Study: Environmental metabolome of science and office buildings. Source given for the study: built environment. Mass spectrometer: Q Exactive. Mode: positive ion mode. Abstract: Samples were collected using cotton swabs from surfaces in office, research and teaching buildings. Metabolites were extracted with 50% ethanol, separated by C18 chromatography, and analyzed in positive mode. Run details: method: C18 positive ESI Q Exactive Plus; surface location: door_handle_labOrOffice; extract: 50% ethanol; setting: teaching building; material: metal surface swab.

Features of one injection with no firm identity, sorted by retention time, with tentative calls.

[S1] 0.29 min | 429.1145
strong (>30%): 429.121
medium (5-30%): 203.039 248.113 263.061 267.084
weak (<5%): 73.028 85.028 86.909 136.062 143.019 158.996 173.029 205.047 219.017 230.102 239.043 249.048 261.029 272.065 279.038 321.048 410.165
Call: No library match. Formula: undetermined. Small ions: 136.062 C5H6N5+, 85.028 C4H5O2+, 73.028 C3H5O2+. Commonly read as 136.062 (protonated adenine), though other structures fit.

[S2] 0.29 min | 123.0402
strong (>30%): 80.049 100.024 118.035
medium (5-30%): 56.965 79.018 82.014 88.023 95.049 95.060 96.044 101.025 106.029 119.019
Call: Likely magnesium adduct ion: MgC4H7N2O+. This scan alone may not settle the call.

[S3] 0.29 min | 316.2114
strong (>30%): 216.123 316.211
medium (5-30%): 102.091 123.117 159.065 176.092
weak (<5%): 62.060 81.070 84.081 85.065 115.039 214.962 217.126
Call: Tentatively COC(=O)CCC(=O)OCCN1C(C)(C)CC(O)CC1(C)C (C16H29NO5, [M+H]+).
Structure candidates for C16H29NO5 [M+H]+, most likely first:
  COC(=O)CCC(=O)OCCN1C(C)(C)CC(O)CC1(C)C, p=0.64
  C=C(CC(=O)OC)OOCCN1C(C)(C)CC(O)CC1(C)C, p=0.06
  COC(=O)CCC(=O)OCCN1C(C)(C)CCC(O)C1(C)C, p=0.03
  other, p=0.27

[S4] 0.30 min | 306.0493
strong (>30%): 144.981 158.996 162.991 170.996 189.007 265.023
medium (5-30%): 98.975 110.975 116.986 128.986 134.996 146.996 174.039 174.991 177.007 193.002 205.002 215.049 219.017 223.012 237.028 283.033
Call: Reads as metal adduct ion.

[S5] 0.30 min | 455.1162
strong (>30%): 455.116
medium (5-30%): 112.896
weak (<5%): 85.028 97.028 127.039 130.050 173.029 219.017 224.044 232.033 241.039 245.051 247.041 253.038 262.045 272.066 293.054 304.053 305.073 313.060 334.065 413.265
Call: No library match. Formula: undetermined. Small ions: 130.050 C5H8NO3+, 127.039 C6H7O3+, 97.028 C5H5O2+, 85.028 C4H5O2+.

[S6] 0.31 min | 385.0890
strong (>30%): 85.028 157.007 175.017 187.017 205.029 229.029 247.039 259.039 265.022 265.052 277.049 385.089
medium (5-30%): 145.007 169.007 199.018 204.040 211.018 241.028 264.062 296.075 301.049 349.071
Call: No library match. Formula: undetermined. Small ions: 85.028 C4H5O2+.

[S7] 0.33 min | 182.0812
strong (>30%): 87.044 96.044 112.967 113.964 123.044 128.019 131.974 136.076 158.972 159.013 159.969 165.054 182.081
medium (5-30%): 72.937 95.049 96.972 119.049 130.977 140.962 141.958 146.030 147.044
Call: [M+H]+ of C9H11NO3, probably Tyrosine, NC(Cc1ccc(O)cc1)C(=O)O. Some main peaks are unassigned, so the spectrum may be mixed.

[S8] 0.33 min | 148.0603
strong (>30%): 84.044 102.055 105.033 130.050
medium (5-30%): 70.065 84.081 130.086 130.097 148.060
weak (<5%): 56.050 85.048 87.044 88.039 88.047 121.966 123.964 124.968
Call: Tentatively glutamic acid, NC(CCC(=O)O)C(=O)O (C5H9NO4, [M+H]+). Likely class: Carboxylic acids and derivatives.
Structure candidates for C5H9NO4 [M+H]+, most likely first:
  glutamic acid, NC(CCC(=O)O)C(=O)O, p=0.57
  other, p=0.43

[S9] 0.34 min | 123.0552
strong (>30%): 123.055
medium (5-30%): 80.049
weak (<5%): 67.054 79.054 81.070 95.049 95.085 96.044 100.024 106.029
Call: [M+H]+ of C6H6N2O, probably Nicotinamide, NC(=O)c1cccnc1.
Structure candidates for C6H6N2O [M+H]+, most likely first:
  Nicotinamide, NC(=O)c1cccnc1, p=0.83
  other, p=0.17

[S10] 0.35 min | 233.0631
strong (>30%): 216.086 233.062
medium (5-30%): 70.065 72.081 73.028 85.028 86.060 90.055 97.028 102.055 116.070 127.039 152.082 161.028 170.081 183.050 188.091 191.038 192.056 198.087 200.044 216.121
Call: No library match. Formula: undetermined. Small ions: 152.082 C7H10N3O+, 102.055 C4H8NO2+, 97.028 C5H5O2+, 90.055 C3H8NO2+, 86.060 C4H8NO+, 73.028 C3H5O2+, 70.065 C4H8N+. Commonly read as 70.065 (proline immonium), though other structures fit.

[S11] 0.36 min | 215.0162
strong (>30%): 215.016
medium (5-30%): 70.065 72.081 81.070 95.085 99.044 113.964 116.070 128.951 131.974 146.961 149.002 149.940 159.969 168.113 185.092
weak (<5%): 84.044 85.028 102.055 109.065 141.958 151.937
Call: Reads as inorganic or metal-containing ion.

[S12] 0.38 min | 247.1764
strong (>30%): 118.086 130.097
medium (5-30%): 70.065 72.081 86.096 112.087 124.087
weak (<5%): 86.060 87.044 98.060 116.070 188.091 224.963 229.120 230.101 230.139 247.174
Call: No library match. Formula candidates: C10H23N4O3+ 0.27. Small ions: 130.097 C5H12N3O+, 118.086 C5H12NO2+, 112.087 C5H10N3+, 86.096 C5H12N+, 72.081 C4H10N+, 70.065 C4H8N+.

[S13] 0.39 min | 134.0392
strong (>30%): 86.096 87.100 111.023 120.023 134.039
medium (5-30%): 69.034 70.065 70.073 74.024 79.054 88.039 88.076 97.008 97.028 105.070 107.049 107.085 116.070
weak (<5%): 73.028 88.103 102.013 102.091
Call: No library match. Formula: undetermined.

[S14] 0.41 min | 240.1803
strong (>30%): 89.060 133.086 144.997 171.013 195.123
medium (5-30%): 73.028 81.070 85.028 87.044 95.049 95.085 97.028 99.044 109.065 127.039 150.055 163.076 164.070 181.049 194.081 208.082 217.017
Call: Ion C10H26NO5+, likely [M+NH4]+ of C10H22O5; structure open.
Structure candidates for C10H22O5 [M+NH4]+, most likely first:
  3,6,9,12-Tetraoxatetradecan-1-ol, CCOCCOCCOCCOCCO, p=0.20
  other, p=0.80

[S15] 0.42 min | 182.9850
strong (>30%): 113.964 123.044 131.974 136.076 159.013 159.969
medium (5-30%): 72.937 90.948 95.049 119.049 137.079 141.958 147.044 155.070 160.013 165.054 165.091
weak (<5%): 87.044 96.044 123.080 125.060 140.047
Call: Likely iron adduct ion: FeC5H7N2O2+.

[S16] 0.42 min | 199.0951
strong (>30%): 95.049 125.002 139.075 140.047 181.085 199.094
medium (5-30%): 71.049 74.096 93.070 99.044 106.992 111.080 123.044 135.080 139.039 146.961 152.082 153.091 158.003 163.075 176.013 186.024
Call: Tentative composition C9H12N4Na+. Another ion of the same compound would help confirm this.

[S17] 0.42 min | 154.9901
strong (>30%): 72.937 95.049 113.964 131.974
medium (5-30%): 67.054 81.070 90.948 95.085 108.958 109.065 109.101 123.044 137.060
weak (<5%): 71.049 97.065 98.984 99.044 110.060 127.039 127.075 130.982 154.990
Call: Likely iron adduct ion: FeC4H7N2O+.

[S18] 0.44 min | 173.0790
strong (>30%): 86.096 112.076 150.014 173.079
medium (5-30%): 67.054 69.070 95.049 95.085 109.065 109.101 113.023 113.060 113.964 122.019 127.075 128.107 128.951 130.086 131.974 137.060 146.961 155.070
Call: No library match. Formula: undetermined. Small ions: 127.075 C7H11O2+, 113.060 C6H9O2+, 112.076 C6H10NO+, 109.065 C7H9O+, 95.085 C7H11+, 95.049 C6H7O+, 69.070 C5H9+, 67.054 C5H7+.

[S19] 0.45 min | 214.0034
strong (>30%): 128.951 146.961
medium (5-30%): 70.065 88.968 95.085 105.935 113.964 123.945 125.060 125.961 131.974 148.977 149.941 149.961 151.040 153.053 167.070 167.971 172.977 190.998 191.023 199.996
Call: Reads as inorganic or metal-containing ion.

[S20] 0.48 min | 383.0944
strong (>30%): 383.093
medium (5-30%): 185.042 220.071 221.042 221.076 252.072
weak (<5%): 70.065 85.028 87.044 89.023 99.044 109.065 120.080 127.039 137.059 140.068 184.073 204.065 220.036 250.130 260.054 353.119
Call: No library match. Formula: undetermined. Precursor loses C6H10O5 to 221.042. Small ions: 120.080 C8H10N+, 99.044 C5H7O2+, 89.023 C3H5O3+, 85.028 C4H5O2+, 70.065 C4H8N+. Commonly read as 70.065 (proline immonium), though other structures fit.

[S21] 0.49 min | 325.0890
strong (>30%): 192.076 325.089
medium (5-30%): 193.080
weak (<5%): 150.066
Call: Composition C13H18NaO8+; not identified further. Another ion of the same compound would help confirm this.

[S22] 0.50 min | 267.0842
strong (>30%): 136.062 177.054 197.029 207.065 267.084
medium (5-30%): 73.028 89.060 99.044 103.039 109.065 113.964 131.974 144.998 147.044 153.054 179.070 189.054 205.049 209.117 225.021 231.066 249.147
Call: Tentative composition C11H16NaO6+. Another ion of the same compound would help confirm this.
